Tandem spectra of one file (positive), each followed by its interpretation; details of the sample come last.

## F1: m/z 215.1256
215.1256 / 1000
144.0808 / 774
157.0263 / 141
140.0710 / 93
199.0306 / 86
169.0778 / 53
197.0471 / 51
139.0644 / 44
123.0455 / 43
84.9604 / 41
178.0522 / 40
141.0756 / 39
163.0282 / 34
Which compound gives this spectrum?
Ion formula probably C9H20NaO4+. This ion alone may not settle the call. Retention 1.7 min.

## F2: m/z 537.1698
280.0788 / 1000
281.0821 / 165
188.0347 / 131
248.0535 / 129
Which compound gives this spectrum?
Ion formula probably C22H30N2NaO12+. Confidence 0.83. Retention 1.6 min.
Fragment ions: 188.0347: C10H6NO3+ | 248.0535: C10H11NNaO5+ | 280.0788: C11H15NNaO6+

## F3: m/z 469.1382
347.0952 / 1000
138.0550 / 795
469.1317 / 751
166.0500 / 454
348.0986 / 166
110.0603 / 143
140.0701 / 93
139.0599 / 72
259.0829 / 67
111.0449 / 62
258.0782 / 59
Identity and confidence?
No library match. Formula: undetermined. Small ions: 138.0550 C7H8NO2+, 110.0603 C6H8NO+. Retention 1.5 min.

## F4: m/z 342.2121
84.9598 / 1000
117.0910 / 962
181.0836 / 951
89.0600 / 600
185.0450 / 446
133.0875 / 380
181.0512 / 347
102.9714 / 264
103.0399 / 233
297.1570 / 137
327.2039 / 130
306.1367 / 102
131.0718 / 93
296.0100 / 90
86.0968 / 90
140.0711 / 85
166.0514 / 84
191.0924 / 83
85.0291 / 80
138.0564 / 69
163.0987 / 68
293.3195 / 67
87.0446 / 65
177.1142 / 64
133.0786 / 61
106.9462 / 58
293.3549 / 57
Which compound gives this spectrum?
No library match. Formula: undetermined. Small ions: 140.0711 C7H10NO2+, 117.0910 C6H13O2+, 89.0600 C4H9O2+, 87.0446 C4H7O2+, 86.0968 C5H12N+, 85.0291 C4H5O2+. Retention 1.6 min.

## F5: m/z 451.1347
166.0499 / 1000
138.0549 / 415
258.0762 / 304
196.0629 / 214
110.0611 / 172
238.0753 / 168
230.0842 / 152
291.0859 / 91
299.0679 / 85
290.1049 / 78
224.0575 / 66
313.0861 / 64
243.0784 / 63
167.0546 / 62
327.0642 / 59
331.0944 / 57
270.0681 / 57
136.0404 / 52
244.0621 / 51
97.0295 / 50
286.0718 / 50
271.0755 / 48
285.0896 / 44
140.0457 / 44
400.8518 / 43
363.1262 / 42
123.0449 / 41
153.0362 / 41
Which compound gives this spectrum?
Tentatively HDMBOA, COc1ccc2c(c1)OC(O)C(=O)N2OC (C10H11NO5, [2M+H]+). This ion alone may not settle the call. Confidence 0.55. Retention 1.6 min.
Fragment ions: 123.0449: C7H7O2+ | 136.0404: C7H6NO2+ | 138.0549: C7H8NO2+ | 166.0499: C8H8NO3+ | 196.0629: C12H8N2O+• | 230.0842: C16H10N2+• | 258.0762: C14H12NO4+ (loss of C6H11NO6) | 271.0755: C19H11O2+ (loss of CH12N2O8) | 286.0718: C15H12NO5+ (loss of C5H11NO5) | 291.0859: C15H15O6+ (loss of C5H8N2O4) | 299.0679: C15H11N2O5+ (loss of C5H12O5)

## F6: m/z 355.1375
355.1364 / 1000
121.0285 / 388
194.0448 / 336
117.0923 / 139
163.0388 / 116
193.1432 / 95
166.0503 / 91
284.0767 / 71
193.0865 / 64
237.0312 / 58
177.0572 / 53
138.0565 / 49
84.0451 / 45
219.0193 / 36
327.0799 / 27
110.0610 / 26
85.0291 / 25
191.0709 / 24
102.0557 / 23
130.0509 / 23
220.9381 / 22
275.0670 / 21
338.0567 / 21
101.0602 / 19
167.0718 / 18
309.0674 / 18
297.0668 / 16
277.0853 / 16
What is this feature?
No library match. Formula: undetermined. Small ions: 102.0557 C4H8NO2+, 85.0291 C4H5O2+, 84.0451 C4H6NO+. Retention 1.7 min.

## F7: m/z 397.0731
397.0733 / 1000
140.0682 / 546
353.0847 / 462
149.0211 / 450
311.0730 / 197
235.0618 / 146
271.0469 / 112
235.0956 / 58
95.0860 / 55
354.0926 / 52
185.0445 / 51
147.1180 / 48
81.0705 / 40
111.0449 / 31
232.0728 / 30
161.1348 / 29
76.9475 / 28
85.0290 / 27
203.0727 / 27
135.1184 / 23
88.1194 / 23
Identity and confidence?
Likely formula C15H18O11 ([M+Na]+, ion C15H18NaO11+). Confidence 0.95. Retention 1.6 min.
Possible structures for C15H18O11 [M+Na]+ (probability): Cc1occc(=O)c1OC1OC(COC(=O)CC(=O)O)C(O)C(O)C1O (in silico) 0.17 | Cc1cc(OC2OC(COC(=O)CC(=O)O)C(O)C(O)C2O)cc(=O)o1 (in silico) 0.03 | other 0.80
Fragment ions: 81.0705: C6H9+ | 85.0290: C4H5O2+ | 95.0860: C7H11+ | 111.0449: C6H7O2+ | 149.0211: C6H6NaO3+ | 185.0445: C8H9O5+ | 235.0956: C13H15O4+ (loss of C2H3NaO7) | 311.0730: C12H16NaO8+ (loss of C3H2O3) | 353.0847: C14H18NaO9+ (loss of CO2) | 397.0733: precursor

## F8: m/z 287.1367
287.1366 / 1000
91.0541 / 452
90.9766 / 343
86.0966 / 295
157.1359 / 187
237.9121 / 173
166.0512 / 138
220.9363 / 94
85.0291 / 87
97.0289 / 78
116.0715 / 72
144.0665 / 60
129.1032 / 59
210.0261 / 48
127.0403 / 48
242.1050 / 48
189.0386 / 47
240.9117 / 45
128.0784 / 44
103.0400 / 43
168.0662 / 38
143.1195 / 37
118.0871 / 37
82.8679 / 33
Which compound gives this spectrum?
Tentatively Propacetamol, CCN(CC)CC(=O)Oc1ccc(NC(C)=O)cc1 (C14H20N2O3, [M+Na]+). This scan alone may not settle the call. Confidence 0.54. Retention 1.7 min.
Possible structures for C14H20N2O3 [M+Na]+ (probability): Propacetamol, CCN(CC)CC(=O)Oc1ccc(NC(C)=O)cc1 0.54 | other 0.46
Fragment ions: 85.0291: C4H5O2+ | 86.0966: C5H12N+ | 91.0541: C7H7+ (loss of C7H13N2NaO3) | 97.0289: C5H5O2+ (loss of C9H15N2NaO) | 116.0715: C5H10NO2+ (loss of C9H10NNaO) | 118.0871: C5H12NO2+ (loss of C9H8NNaO) | 127.0403: C7H6NNa+• | 129.1032: C6H13N2O+ (loss of C8H7NaO2) | 144.0665: C6H10NO3+ (loss of C8H10NNa) | 168.0662: C8H10NO3+ (loss of C6H10NNa) | 287.1366: precursor

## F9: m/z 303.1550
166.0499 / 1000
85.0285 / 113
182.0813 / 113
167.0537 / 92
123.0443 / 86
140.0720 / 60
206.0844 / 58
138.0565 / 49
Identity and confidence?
Likely formula C13H19NO6 ([M+NH4]+, ion C13H23N2O6+). This scan alone may not settle the call. Confidence 0.71. Retention 1.7 min.
Fragment ions: 85.0285: C4H5O2+ | 123.0443: C7H7O2+ (loss of C6H16N2O4) | 166.0499: C8H8NO3+ (loss of C5H15NO3) | 182.0813: C9H12NO3+ (loss of C4H11NO3)

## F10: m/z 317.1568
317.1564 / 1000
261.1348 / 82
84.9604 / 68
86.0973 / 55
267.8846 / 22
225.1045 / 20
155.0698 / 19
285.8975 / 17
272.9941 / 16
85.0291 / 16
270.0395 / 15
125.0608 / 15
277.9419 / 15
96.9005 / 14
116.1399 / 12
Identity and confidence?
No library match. Formula: undetermined. Small ions: 86.0973 C5H12N+, 85.0291 C4H5O2+. Retention 1.6 min.

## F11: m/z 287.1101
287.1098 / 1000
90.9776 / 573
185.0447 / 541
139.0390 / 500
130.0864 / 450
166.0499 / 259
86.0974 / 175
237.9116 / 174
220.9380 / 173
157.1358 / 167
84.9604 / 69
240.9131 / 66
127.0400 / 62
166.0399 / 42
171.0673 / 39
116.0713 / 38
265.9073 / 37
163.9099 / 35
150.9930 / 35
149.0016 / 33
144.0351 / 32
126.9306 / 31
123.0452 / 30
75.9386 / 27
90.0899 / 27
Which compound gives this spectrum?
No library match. Formula: undetermined. Small ions: 130.0864 C6H12NO2+. Retention 1.6 min.

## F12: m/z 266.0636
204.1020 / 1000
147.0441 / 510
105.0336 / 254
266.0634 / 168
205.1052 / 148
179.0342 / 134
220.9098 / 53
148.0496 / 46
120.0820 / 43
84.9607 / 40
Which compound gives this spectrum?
Ion formula probably C10H13NNaO6+. This ion alone may not settle the call. Much of the strong signal is not assigned to this ion. Retention 1.5 min.

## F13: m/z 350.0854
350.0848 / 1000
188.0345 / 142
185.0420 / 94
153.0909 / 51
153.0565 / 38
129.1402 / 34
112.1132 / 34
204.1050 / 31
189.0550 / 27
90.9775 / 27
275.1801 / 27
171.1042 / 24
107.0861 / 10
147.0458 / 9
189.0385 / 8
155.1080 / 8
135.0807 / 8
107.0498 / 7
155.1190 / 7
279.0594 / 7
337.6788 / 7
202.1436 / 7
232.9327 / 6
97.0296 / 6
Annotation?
Ion formula probably C14H17NNaO8+. Confidence 0.51. Retention 1.7 min.
Fragment ions: 107.0498: C7H7O+ | 107.0861: C8H11+ | 135.0807: C9H11O+ | 153.0565: C11H7N+• | 153.0909: C9H13O2+ (loss of C5H4NNaO6) | 171.1042: C12H13N+• | 185.0420: C6H10NaO5+ (loss of C8H7NO3) | 188.0345: C10H6NO3+ (loss of C4H11NaO5) | 189.0550: C11H9O3+ (loss of C3H8NNaO5) | 350.0848: precursor

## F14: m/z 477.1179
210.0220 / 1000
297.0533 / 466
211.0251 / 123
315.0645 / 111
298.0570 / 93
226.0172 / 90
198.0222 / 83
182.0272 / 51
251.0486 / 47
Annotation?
Likely formula C18H24N2O11S ([M+H]+, ion C18H25N2O11S+). Confidence 0.74. Retention 1.6 min.
Fragment ions: 182.0272: C8H8NO2S+ | 198.0222: C8H8NO3S+ | 210.0220: C9H8NO3S+ | 226.0172: C9H8NO4S+ | 251.0486: C11H11N2O3S+ | 297.0533: C12H13N2O5S+ (loss of C6H12O6) | 315.0645: C12H15N2O6S+ (loss of C6H10O5)

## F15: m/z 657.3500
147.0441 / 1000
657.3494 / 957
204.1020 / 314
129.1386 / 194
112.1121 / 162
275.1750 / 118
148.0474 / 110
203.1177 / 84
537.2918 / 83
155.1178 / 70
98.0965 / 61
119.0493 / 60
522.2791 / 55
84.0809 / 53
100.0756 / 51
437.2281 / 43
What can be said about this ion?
Ion formula probably C34H49N4O9+. Confidence 0.74. Retention 1.7 min.
Possible structures for C34H48N4O9 [M+H]+ (probability): O=C1CC(c2ccc(O)cc2)NCCCNCCCCN(C(=O)C=Cc2ccc(OC3OC(CO)C(O)C(O)C3O)cc2)CCCN1 (in silico) 0.11 | O=C1CC(c2ccc(OC3OC(CO)C(O)C(O)C3O)cc2)NCCCNCCCCN(C(=O)C=Cc2ccc(O)cc2)CCCN1 (in silico) 0.03 | other 0.86
Fragment ions: 84.0809: C5H10N+ | 98.0965: C6H12N+ | 100.0756: C5H10NO+ | 112.1121: C7H14N+ | 119.0493: C8H7O+ | 129.1386: C7H17N2+ | 147.0441: C9H7O2+ | 155.1178: C8H15N2O+ | 203.1177: C12H15N2O+ | 204.1020: C12H14NO2+ | 275.1750: C16H23N2O2+ | 437.2281: C22H33N2O7+ | 522.2791: C26H40N3O8+ (loss of C8H9NO) | 537.2918: C26H41N4O8+ (loss of C8H8O) | 657.3494: precursor

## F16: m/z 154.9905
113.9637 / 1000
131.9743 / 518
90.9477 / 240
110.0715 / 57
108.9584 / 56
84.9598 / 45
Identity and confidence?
Likely inorganic or metal-containing ion. Confidence 0.80. Retention 1.6 min.

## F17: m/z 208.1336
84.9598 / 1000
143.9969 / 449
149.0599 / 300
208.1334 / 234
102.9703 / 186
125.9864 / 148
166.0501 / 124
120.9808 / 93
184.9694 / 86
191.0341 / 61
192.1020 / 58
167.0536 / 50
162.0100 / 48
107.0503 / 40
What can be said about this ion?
Ion formula probably C12H18NO2+. Much of the strong signal is not assigned to this ion. Retention 1.5 min.

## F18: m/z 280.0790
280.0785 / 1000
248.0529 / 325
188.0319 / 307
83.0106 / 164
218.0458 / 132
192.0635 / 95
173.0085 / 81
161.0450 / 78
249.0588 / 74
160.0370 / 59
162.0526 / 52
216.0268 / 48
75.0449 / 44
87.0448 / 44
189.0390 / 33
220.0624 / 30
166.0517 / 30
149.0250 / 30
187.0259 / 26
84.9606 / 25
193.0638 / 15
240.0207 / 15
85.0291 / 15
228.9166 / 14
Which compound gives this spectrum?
Ion formula probably C11H15NNaO6+. This scan alone may not settle the call. Confidence 0.76. Retention 1.6 min.
Fragment ions: 75.0449: C3H7O2+ | 83.0106: C2H4NaO2+ (loss of C9H11NO4) | 85.0291: C4H5O2+ (loss of C7H10NNaO4) | 87.0448: C4H7O2+ (loss of C7H8NNaO4) | 160.0370: C7H7NNaO2+ (loss of C4H8O4) | 161.0450: C6H9O5+ (loss of C5H6NNaO) | 162.0526: C7H9NNaO2+ (loss of C4H6O4) | 173.0085: C6H5O6+ (loss of C5H10NNa) | 188.0319: C8H7NNaO3+ (loss of C3H8O3) | 189.0390: C7H9O6+ (loss of C4H6NNa) | 192.0635: C8H11NNaO3+ (loss of C3H4O3) | 248.0529: C10H11NNaO5+ (loss of CH4O) | 280.0785: precursor

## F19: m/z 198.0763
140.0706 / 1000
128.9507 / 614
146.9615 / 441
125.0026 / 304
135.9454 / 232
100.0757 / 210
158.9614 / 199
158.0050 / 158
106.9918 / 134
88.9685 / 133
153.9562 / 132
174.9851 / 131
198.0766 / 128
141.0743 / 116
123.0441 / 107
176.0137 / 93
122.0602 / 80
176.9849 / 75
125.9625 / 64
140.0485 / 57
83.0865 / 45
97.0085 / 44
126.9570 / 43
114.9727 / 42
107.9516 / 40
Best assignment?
Ion formula probably C9H12NO4+. This scan alone may not settle the call. Much of the strong signal is not assigned to this ion. Retention 1.6 min.

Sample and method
Sample origin: Zea mays
Mass spectrometer: Q-Exactive
Study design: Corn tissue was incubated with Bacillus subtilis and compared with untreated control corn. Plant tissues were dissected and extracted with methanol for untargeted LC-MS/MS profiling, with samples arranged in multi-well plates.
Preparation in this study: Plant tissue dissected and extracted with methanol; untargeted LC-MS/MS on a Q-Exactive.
Material: corn plant tissue
Treatment: untreated control
Extract: methanol
Dataset: Corn-Bacillus Interaction V
